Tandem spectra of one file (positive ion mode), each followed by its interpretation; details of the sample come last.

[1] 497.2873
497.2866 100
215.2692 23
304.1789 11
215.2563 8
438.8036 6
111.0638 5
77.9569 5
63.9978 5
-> Best ion formula, uncertain: C25H46KO7+. This ion alone may not settle the call. Retention time: 24.9 min.

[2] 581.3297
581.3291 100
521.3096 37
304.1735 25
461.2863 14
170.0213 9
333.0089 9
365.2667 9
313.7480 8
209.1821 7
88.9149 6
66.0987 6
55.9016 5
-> Composition C29H50NaO10+; not identified further. A better scan would help confirm this. Retention time: 24.7 min.

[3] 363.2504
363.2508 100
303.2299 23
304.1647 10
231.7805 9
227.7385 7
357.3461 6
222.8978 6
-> Best ion formula, uncertain: C20H36NaO4+. Retention time: 24.1 min.

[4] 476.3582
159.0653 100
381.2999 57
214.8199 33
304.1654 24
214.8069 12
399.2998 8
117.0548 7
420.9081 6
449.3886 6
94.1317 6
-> Best ion formula, uncertain: C25H50NO7+. Retention time: 24.7 min.
Peak formulas, by exact mass: 381.2999: C23H41O4+ | 159.0653: C7H11O4+ | 117.0548: C5H9O3+

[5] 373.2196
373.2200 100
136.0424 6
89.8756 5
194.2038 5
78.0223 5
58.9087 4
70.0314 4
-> Likely siloxane background ion. A better scan would help confirm this. (p = 0.93). Retention time: 24.4 min.

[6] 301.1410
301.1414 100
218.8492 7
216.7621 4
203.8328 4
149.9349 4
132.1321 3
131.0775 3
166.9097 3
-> Composition C16H22NaO4+; not identified further. This ion alone may not settle the call. Retention time: 23.9 min.

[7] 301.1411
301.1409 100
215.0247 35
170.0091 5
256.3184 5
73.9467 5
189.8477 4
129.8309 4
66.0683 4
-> Composition C16H22NaO4+; not identified further. This ion alone may not settle the call. Retention time: 24.6 min.

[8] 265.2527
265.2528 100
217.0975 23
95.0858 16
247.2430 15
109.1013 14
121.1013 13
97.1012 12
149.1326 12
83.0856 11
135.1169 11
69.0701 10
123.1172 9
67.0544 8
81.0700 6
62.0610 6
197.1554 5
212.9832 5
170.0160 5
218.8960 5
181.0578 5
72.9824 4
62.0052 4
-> Composition C18H33O+; not identified further. (p = 0.99). Retention time: 24.9 min.
Peak formulas, by exact mass: 265.2528: C18H33O+ precursor | 247.2430: C18H31+ | 149.1326: C11H17+ | 135.1169: C10H15+ | 123.1172: C9H15+ | 121.1013: C9H13+ | 109.1013: C8H13+ | 97.1012: C7H13+ | 95.0858: C7H11+ | 83.0856: C6H11+ | 81.0700: C6H9+ | 69.0701: C5H9+ | 67.0544: C5H7+

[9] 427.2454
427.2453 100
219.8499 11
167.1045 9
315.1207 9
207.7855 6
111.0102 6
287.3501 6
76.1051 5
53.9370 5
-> Composition C24H36NaO5+; not identified further. A better scan would help confirm this. Retention time: 24.3 min.

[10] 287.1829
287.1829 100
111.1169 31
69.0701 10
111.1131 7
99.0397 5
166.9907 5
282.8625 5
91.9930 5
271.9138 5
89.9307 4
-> Small ions: 111.1169 C8H15+, 69.0701 C5H9+. Retention time: 24.0 min.

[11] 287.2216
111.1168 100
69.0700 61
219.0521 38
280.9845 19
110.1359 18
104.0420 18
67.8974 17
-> [M+H]+ of C16H30O4; best candidate, uncertain: 2,2,4-Trimethyl-1,3-pentadienol diisobutyrate, CC(C)C(=O)OCC(C)(C)C(OC(=O)C(C)C)C(C)C. Class: Carboxylic acids and derivatives. (p = 0.69). Retention time: 24.0 min.
Ranked candidates for C16H30O4 [M+H]+: 2,2,4-Trimethyl-1,3-pentadienol diisobutyrate, CC(C)C(=O)OCC(C)(C)C(OC(=O)C(C)C)C(C)C: 0.69 | other: 0.31
Peak formulas, by exact mass: 111.1168: C8H15+ | 69.0700: C5H9+

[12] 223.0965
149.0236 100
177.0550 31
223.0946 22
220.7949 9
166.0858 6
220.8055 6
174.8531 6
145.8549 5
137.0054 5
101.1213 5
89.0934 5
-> [M+H]+ of C12H14O4; best candidate, uncertain: Diethyl phthalate, CCOC(=O)c1ccccc1C(=O)OCC. (p = 0.61). Retention time: 23.9 min.
Ranked candidates for C12H14O4 [M+H]+: Diethyl phthalate, CCOC(=O)c1ccccc1C(=O)OCC: 0.61 | other: 0.39
Peak formulas, by exact mass: 223.0946: C12H15O4+ precursor | 177.0550: C10H9O3+ | 149.0236: C8H5O3+

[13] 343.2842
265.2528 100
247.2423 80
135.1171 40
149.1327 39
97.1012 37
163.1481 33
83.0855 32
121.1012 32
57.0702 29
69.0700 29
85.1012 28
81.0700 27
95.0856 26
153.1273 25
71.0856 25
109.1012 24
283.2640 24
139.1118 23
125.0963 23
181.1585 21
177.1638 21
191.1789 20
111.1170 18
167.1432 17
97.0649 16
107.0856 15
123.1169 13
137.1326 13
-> [M+H]+ of C20H38O4; a weak lead is 9-acetyloxyoctadecanoic acid, CCCCCCCCCC(CCCCCCCC(=O)O)OC(C)=O or something close to it. (p = 0.52). Retention time: 24.5 min.
Ranked candidates for C20H38O4 [M+H]+: 9-acetyloxyoctadecanoic acid, CCCCCCCCCC(CCCCCCCC(=O)O)OC(C)=O: 0.09 | 12-acetyloxyoctadecanoic acid, CCCCCCC(CCCCCCCCCCC(=O)O)OC(C)=O: 0.07 | 8-acetyloxyoctadecanoic acid, CCCCCCCCCCC(CCCCCCC(=O)O)OC(C)=O: 0.05 | 10-acetyloxyoctadecanoic acid, CCCCCCCCC(CCCCCCCCC(=O)O)OC(C)=O: 0.03 | other: 0.76
Peak formulas, by exact mass: 283.2640: C18H35O2+ | 265.2528: C18H33O+ | 247.2423: C18H31+ | 181.1585: C12H21O+ | 177.1638: C13H21+ | 167.1432: C11H19O+ | 163.1481: C12H19+ | 153.1273: C10H17O+ | 149.1327: C11H17+ | 139.1118: C9H15O+ | 137.1326: C10H17+ | 135.1171: C10H15+ | 125.0963: C8H13O+ | 123.1169: C9H15+ | 121.1012: C9H13+ | 111.1170: C8H15+ | 109.1012: C8H13+ | 107.0856: C8H11+ | 97.1012: C7H13+ | 97.0649: C6H9O+ | 95.0856: C7H11+ | 85.1012: C6H13+ | 83.0855: C6H11+ | 81.0700: C6H9+ | 71.0856: C5H11+ | 69.0700: C5H9+ | 57.0702: C4H9+

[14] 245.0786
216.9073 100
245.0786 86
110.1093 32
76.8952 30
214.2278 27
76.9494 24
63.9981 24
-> Composition C12H14NaO4+; not identified further. This ion alone may not settle the call. Retention time: 23.8 min.

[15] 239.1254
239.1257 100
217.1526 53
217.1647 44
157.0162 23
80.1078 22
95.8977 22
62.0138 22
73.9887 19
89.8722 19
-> Composition C11H20NaO4+; not identified further. This ion alone may not settle the call. Retention time: 24.1 min.

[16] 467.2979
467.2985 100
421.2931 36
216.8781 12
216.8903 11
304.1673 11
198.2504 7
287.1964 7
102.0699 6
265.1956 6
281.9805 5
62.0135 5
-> Best ion formula, uncertain: C24H44NaO7+. A better scan would help confirm this. Retention time: 24.4 min.

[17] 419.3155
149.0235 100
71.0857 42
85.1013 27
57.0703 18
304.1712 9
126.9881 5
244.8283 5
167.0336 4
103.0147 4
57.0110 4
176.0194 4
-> Formula candidates: C26H43O4+ (68% of fragment height). The first would be C26H42O4 as [M+H]+. Under C26H43O4+: fragment formulas: 167.0336 C8H7O4+, 149.0235 C8H5O3+, 85.1013 C6H13+, 71.0857 C5H11+, 57.0703 C4H9+. Retention time: 24.8 min.

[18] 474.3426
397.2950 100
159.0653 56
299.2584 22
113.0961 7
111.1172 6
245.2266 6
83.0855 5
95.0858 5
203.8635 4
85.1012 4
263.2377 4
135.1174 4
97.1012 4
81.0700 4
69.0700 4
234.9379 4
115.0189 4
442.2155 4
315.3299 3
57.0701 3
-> Best ion formula, uncertain: C25H48NO7+. Retention time: 24.7 min.
Peak formulas, by exact mass: 397.2950: C23H41O5+ | 299.2584: C18H35O3+ | 263.2377: C18H31O+ | 245.2266: C18H29+ | 159.0653: C7H11O4+ | 135.1174: C10H15+ | 113.0961: C7H13O+ | 111.1172: C8H15+ | 97.1012: C7H13+ | 95.0858: C7H11+ | 85.1012: C6H13+ | 83.0855: C6H11+ | 81.0700: C6H9+ | 69.0700: C5H9+

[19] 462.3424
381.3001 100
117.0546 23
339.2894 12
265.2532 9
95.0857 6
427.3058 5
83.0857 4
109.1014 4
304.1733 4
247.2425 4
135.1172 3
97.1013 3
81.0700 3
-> Ion C24H48NO7+, likely [M+NH4]+ of C24H44O7; structure open. (p = 0.84). Retention time: 24.5 min.
Peak formulas, by exact mass: 427.3058: C24H43O6+ | 381.3001: C23H41O4+ | 339.2894: C21H39O3+ | 265.2532: C18H33O+ | 117.0546: C5H9O3+ | 109.1014: C8H13+ | 95.0857: C7H11+ | 83.0857: C6H11+

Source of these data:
Instrument: Q Exactive HF
Method: positive mode LC-MS/MS, Q Exactive HF
Run type: blank
Project: DOM Interlab-LCMS 2021 - Lab24
Repository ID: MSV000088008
